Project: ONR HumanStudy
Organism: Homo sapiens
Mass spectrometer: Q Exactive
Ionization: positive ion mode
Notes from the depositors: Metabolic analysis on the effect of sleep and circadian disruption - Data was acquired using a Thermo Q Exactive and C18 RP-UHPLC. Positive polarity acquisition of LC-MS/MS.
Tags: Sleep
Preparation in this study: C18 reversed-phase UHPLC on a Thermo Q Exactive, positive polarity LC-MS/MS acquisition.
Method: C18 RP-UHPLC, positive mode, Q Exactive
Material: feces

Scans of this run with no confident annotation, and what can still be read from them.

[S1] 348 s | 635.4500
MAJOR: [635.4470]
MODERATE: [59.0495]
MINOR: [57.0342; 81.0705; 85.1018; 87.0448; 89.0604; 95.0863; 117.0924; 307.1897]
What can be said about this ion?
Low-mass fragments fit 95.0863 C7H11+, 89.0604 C4H9O2+, 87.0448 C4H7O2+, 85.1018 C6H13+, 81.0705 C6H9+, 59.0495 C3H7O+, 57.0342 C3H5O+.

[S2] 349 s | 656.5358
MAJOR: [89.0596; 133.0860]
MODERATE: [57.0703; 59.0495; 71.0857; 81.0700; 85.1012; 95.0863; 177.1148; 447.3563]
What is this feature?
[M+NH4]+ of C34H70O10; a weak lead is CCCCCCCCCCCCCCCCOCCOCCOCCOCCOCCOCCOCCOCCOCCO or something close to it. Class: Organooxygen compounds. Confidence 0.65.
Assigned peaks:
  m/z 57.0703 C4H9+
  m/z 59.0495 C3H7O+
  m/z 71.0857 C5H11+
  m/z 81.0700 C6H9+
  m/z 85.1012 C6H13+
  m/z 95.0863 C7H11+
Possible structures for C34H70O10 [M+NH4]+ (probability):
  CCCCCCCCCCCCCCCCOCCOCCOCCOCCOCCOCCOCCOCCOCCO 0.65
  something else 0.35

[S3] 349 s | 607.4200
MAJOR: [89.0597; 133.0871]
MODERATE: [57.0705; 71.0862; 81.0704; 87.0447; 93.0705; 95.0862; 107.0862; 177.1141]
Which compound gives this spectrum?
Best ion formula, uncertain: C35H59O8+. Confidence 0.57.
Assigned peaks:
  m/z 57.0705 C4H9+
  m/z 71.0862 C5H11+
  m/z 81.0704 C6H9+
  m/z 87.0447 C4H7O2+
  m/z 93.0705 C7H9+
  m/z 95.0862 C7H11+
  m/z 107.0862 C8H11+

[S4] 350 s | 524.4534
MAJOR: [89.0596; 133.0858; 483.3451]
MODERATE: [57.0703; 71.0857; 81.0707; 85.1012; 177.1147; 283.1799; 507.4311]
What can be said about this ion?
C28H62NO7+; most likely C28H58O7 as [M+NH4]+. No structure assigned. Confidence 0.76.
Assigned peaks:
  m/z 57.0703 C4H9+
  m/z 71.0857 C5H11+
  m/z 81.0707 C6H9+
  m/z 85.1012 C6H13+
Possible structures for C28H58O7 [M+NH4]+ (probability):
  CCCCCCCCCCCCCCCCOCCOCCOCCOCCOCCOCCO 0.20
  CCCCCCCCCCCCCCCCOCC(COCCOCCOCCOCCO)OC (in silico) 0.04
  something else 0.76

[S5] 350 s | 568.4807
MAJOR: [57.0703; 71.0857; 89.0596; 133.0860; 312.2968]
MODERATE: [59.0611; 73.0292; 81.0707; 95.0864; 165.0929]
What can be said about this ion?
C30H66NO8+; most likely C30H62O8 as [M+NH4]+. No structure assigned. This scan alone may not settle the call. Confidence 0.82.
Assigned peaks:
  m/z 57.0703 C4H9+
  m/z 71.0857 C5H11+
  m/z 73.0292 C3H5O2+
  m/z 81.0707 C6H9+
  m/z 95.0864 C7H11+
Possible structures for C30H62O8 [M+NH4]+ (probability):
  CCCCCCCCCCCCCCCCOCCOCCOCCOCCOCCOCCOCCO 0.45
  something else 0.55

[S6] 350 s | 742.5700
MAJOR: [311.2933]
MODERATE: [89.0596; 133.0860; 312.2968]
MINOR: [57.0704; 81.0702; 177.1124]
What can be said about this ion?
[M+NH4]+ of C38H76O12; a weak lead is CCCCCCCCCCCCCCCCCC(=O)OCCOCCOCCOCCOCCOCCOCCOCCOCCOCCO or something close to it. Class: Fatty Acyls. Confidence 0.69.
Assigned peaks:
  m/z 89.0596 C4H9O2+
  m/z 133.0860 C6H13O3+
  m/z 311.2933 C20H39O2+
Possible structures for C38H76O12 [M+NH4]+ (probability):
  CCCCCCCCCCCCCCCCCC(=O)OCCOCCOCCOCCOCCOCCOCCOCCOCCOCCO 0.69
  something else 0.31

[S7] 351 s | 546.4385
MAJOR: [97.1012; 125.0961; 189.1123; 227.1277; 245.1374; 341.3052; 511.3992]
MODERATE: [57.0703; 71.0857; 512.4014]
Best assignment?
C30H60NO7+; most likely C30H56O7 as [M+NH4]+. No structure assigned. Class: Glycerolipids. Confidence 0.98.
Assigned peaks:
  m/z 57.0703 C4H9+
  m/z 71.0857 C5H11+
  m/z 97.1012 C7H13+
  m/z 189.1123 C9H17O4+
  m/z 227.1277 C12H19O4+
  m/z 245.1374 C12H21O5+
  m/z 341.3052 C21H41O3+
  m/z 511.3992 C30H55O6+ (H2O + NH3 lost)

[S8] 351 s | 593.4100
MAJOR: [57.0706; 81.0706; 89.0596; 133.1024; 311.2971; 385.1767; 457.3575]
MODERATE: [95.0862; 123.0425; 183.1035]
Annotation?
Low-mass fragments fit 133.1024 C10H13+, 95.0862 C7H11+, 89.0596 C4H9O2+, 81.0706 C6H9+, 57.0706 C4H9+.

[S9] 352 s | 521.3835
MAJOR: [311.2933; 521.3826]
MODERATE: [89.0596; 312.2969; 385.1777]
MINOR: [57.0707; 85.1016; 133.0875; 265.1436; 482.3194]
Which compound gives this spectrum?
Tentative formulas, best first: C31H53O6+ (score 0.49, explains 66%). Low-mass fragments fit 89.0596 C4H9O2+, 57.0707 C4H9+.

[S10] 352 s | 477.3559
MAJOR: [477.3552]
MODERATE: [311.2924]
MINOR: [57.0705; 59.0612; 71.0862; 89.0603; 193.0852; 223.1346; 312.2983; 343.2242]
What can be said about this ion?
Low-mass fragments fit 89.0603 C4H9O2+, 71.0862 C5H11+, 59.0612 C2H7N2+, 57.0705 C4H9+.

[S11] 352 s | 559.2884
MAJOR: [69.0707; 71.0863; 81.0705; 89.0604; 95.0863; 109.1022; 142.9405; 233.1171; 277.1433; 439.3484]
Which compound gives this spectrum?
Low-mass fragments fit 109.1022 C8H13+, 95.0863 C7H11+, 89.0604 C4H9O2+, 81.0705 C6H9+, 71.0863 C5H11+, 69.0707 C5H9+.

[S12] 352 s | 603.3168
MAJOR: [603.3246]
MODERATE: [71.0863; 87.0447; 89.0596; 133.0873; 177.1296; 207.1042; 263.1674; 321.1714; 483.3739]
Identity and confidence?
Low-mass fragments fit 89.0596 C4H9O2+, 87.0447 C4H7O2+, 71.0863 C5H11+.

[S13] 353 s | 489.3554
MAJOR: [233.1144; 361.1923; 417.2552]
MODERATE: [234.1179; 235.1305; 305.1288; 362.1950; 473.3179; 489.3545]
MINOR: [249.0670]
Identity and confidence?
C28H50NaO5+; most likely C28H50O5 as [M+Na]+. No structure assigned. Some main peaks are unassigned, so the spectrum may be mixed.

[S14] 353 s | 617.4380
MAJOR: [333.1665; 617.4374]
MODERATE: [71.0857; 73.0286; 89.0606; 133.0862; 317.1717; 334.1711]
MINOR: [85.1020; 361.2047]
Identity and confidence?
Best ion formula, uncertain: C35H62NaO7+. Another ion of the same compound would help confirm this. Confidence 0.53.
Assigned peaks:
  m/z 71.0857 C5H11+
  m/z 73.0286 C3H5O2+
  m/z 85.1020 C6H13+
  m/z 317.1717 C17H26NaO4+
  m/z 617.4374 C35H62NaO7+ precursor

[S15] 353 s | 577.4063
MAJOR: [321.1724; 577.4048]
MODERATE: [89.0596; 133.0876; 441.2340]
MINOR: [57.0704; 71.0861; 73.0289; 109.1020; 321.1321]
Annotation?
Best ion formula, uncertain: C32H58NaO7+. This scan alone may not settle the call.

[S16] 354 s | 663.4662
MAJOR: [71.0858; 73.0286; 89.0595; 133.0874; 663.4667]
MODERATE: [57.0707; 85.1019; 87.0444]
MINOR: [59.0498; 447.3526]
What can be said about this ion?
Low-mass fragments fit 89.0595 C4H9O2+, 87.0444 C4H7O2+, 85.1019 C6H13+, 73.0286 C3H5O2+, 71.0858 C5H11+, 59.0498 C3H7O+, 57.0707 C4H9+.

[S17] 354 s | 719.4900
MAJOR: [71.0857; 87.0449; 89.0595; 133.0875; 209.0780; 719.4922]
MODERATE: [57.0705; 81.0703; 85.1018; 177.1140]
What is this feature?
Low-mass fragments fit 89.0595 C4H9O2+, 87.0449 C4H7O2+, 85.1018 C6H13+, 81.0703 C6H9+, 71.0857 C5H11+, 57.0705 C4H9+.

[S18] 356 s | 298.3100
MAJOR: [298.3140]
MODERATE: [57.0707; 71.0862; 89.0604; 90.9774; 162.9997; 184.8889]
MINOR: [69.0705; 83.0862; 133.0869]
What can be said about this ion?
Low-mass fragments fit 89.0604 C4H9O2+, 83.0862 C6H11+, 71.0862 C5H11+, 69.0705 C5H9+, 57.0707 C4H9+.

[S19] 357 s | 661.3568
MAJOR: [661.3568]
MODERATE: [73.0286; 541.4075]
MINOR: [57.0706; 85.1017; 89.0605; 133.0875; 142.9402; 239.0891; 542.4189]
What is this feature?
Low-mass fragments fit 89.0605 C4H9O2+, 85.1017 C6H13+, 73.0286 C3H5O2+, 57.0706 C4H9+.

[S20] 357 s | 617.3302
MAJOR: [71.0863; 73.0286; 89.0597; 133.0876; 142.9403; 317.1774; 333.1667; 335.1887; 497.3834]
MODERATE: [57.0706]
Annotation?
Low-mass fragments fit 89.0597 C4H9O2+, 73.0286 C3H5O2+, 71.0863 C5H11+, 57.0706 C4H9+.

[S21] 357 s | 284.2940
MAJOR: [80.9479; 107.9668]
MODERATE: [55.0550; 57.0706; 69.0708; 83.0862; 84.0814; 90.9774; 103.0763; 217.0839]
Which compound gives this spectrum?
Low-mass fragments fit 84.0814 C5H10N+, 83.0862 C6H11+, 69.0708 C5H9+, 57.0706 C4H9+, 55.0550 C4H7+.

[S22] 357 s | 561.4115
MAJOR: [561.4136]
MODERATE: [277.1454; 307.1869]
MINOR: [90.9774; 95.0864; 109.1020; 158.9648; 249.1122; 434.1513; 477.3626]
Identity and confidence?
Best ion formula, uncertain: C32H58NaO6+. Another ion of the same compound would help confirm this. Confidence 0.54.
Assigned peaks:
  m/z 95.0864 C7H11+
  m/z 109.1020 C8H13+
  m/z 249.1122 C14H17O4+
  m/z 277.1454 C16H21O4+
  m/z 307.1869 C16H28NaO4+
  m/z 561.4136 C32H58NaO6+ precursor

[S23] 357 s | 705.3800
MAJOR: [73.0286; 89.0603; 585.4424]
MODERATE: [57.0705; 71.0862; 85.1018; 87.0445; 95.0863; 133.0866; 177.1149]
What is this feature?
Low-mass fragments fit 95.0863 C7H11+, 89.0603 C4H9O2+, 87.0445 C4H7O2+, 85.1018 C6H13+, 73.0286 C3H5O2+, 71.0862 C5H11+, 57.0705 C4H9+.

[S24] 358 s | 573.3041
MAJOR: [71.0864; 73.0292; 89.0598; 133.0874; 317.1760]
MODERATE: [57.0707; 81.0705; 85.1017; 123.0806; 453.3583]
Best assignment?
Low-mass fragments fit 89.0598 C4H9O2+, 85.1017 C6H13+, 81.0705 C6H9+, 73.0292 C3H5O2+, 71.0864 C5H11+, 57.0707 C4H9+.

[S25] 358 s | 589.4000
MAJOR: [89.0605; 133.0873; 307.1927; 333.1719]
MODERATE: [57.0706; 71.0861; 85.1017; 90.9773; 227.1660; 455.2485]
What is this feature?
Low-mass fragments fit 89.0605 C4H9O2+, 85.1017 C6H13+, 71.0861 C5H11+, 57.0706 C4H9+.

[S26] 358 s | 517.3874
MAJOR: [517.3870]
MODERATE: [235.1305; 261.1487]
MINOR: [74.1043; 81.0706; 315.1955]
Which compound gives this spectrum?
C30H54NaO5+; most likely C30H54O5 as [M+Na]+. No structure assigned. This scan alone may not settle the call. Confidence 0.91.
Assigned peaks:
  m/z 81.0706 C6H9+
  m/z 235.1305 C12H20NaO3+
  m/z 261.1487 C16H21O3+
  m/z 315.1955 C18H28NaO3+
  m/z 517.3870 C30H54NaO5+ precursor

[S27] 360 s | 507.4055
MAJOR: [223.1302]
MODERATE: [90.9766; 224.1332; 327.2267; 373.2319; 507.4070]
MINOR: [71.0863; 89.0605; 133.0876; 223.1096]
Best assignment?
Low-mass fragments fit 89.0605 C4H9O2+, 71.0863 C5H11+.

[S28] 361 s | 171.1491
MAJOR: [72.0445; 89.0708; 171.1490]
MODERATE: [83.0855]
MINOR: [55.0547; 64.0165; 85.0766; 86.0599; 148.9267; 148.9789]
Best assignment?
C9H19N2O+; most likely C9H18N2O as [M+H]+. No structure assigned. Confidence 0.89.
Assigned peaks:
  m/z 55.0547 C4H7+
  m/z 72.0445 C3H6NO+ (C6H13N lost)
  m/z 83.0855 C6H11+ (C3H8N2O lost)
  m/z 86.0599 C4H8NO+ (C5H11N lost)
  m/z 89.0708 C3H9N2O+ (C6H10 lost)
  m/z 171.1490 C9H19N2O+ precursor
Possible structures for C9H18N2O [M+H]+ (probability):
  3-Cyclohexyl-1,1-dimethylurea, CN(C)C(=O)NC1CCCCC1 0.27
  something else 0.73

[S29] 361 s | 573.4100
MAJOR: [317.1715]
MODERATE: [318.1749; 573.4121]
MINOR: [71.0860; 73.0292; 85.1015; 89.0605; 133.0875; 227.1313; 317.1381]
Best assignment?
C33H58NaO6+; most likely C33H58O6 as [M+Na]+. No structure assigned. Confidence 0.86.
Assigned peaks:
  m/z 73.0292 C3H5O2+
  m/z 317.1381 C16H22NaO5+
  m/z 317.1715 C17H26NaO4+
  m/z 573.4121 C33H58NaO6+ precursor

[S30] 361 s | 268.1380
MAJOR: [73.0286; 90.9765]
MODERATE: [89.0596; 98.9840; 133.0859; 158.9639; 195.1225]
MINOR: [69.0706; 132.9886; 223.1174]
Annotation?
Best ion formula, uncertain: C10H22NO7+. This scan alone may not settle the call. Confidence 0.78.
Assigned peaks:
  m/z 69.0706 C5H9+
  m/z 73.0286 C3H5O2+
  m/z 89.0596 C4H9O2+
  m/z 133.0859 C6H13O3+
  m/z 195.1225 C8H19O5+ (C2H3NO2 lost)
  m/z 223.1174 C9H19O6+ (CH3NO lost)

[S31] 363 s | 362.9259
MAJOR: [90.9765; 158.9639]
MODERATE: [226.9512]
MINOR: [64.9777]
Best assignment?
Likely salt cluster ion: C5H5O10Na6+. Confidence 0.94.

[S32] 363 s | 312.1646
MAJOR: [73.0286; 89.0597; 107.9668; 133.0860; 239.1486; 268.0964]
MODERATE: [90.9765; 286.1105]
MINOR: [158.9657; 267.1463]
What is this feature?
C12H26NO8+; most likely C12H22O8 as [M+NH4]+. No structure assigned. Confidence 0.81.
Assigned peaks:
  m/z 73.0286 C3H5O2+
  m/z 89.0597 C4H9O2+
  m/z 133.0860 C6H13O3+
  m/z 239.1486 C10H23O6+ (C2H3NO2 lost)
Possible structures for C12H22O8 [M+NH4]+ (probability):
  O=COCCOCCOCCOCCOCCOC=O (in silico) 0.16
  O=C(O)CCOCCOCCOCCOCCC(=O)O 0.05
  something else 0.79

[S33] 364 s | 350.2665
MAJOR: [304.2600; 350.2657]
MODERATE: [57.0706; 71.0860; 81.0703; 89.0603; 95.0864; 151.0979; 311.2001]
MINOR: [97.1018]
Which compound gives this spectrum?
Precursor loses CH2O2 to 304.2600. Low-mass fragments fit 97.1018 C7H13+, 95.0864 C7H11+, 89.0603 C4H9O2+, 81.0703 C6H9+, 71.0860 C5H11+, 57.0706 C4H9+.

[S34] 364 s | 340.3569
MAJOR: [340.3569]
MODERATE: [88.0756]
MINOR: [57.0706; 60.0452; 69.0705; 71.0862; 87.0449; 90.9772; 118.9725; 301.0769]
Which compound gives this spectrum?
C22H46NO+; most likely C22H45NO as [M+H]+. No structure assigned. Confidence 0.71.
Assigned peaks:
  m/z 57.0706 C4H9+
  m/z 60.0452 C2H6NO+
  m/z 69.0705 C5H9+
  m/z 71.0862 C5H11+
  m/z 88.0756 C4H10NO+
  m/z 340.3569 C22H46NO+ precursor
Possible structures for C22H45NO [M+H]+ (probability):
  Docosanamide, CCCCCCCCCCCCCCCCCCCCCC(N)=O 0.34
  something else 0.66
